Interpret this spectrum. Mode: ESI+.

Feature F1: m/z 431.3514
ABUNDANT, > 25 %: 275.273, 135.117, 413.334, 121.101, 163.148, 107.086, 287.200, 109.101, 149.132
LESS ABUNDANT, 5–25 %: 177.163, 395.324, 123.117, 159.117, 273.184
Low-mass fragments fit 163.148 C12H19+, 159.117 C12H15+, 149.132 C11H17+, 135.117 C10H15+, 123.117 C9H15+, 109.101 C8H13+, 107.086 C8H11+. Formula: undetermined. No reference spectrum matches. RT = 7.2 min

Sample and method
Organisms in the study include: Homo sapiens, Felis catus
Acquired on: qExactive
Method: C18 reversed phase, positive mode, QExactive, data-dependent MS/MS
Extract: 70% methanol swab extract
Study: Fermentation Festival Samples GNPS
Repository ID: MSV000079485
